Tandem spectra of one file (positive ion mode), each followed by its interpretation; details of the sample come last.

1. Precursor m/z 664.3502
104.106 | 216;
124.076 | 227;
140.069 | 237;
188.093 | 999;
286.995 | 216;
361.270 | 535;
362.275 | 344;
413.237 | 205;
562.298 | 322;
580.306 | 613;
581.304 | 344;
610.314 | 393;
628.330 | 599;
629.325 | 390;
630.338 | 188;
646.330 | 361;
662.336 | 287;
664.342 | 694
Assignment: By mass alone: 124.076 C7H10NO+, 104.106 C5H14NO+. Commonly read as 104.106 (choline), though other structures fit. No formula scored well. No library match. It comes off at 6.8 min.

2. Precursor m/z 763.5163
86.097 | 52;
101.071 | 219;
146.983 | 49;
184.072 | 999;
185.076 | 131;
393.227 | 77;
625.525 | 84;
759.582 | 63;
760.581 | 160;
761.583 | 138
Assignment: By mass alone: 101.071 C4H9N2O+, 86.097 C5H12N+. No formula scored well. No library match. It comes off at 13.7 min.

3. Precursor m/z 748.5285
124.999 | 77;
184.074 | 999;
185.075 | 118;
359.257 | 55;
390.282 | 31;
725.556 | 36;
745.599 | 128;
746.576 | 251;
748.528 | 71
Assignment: Ion C43H75NO7P+, likely [M+H]+ of C43H74NO7P; structure open. Likely class: Glycerophospholipids. Estimated probability 0.82. It comes off at 12.6 min.
Annotated peaks: m/z 748.528 C43H75NO7P+ precursor; m/z 359.257 C23H35O3+; m/z 184.074 C12H10NO+; m/z 124.999 C2H6O4P+

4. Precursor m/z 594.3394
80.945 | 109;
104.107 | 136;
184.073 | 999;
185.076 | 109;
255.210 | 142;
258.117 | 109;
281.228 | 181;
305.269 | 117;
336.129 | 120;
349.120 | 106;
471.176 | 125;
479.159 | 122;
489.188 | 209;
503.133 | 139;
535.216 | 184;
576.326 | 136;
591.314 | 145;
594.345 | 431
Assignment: Ion formula probably C28H53NO10P+. It comes off at 4.0 min.

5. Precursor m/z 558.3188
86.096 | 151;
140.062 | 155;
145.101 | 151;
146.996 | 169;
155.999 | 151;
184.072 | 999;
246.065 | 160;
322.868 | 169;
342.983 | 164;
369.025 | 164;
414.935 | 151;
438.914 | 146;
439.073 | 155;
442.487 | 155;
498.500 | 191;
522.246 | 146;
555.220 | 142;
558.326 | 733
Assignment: By mass alone: 145.101 C11H13+, 86.096 C5H12N+. No formula scored well. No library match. It comes off at 4.4 min.

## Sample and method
Source: Homo sapiens
Acquired on: maXis 4G
Preparation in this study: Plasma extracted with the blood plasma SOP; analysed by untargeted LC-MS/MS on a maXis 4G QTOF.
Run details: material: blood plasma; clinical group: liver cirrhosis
Project: Nobel twin study blood plasma
Repository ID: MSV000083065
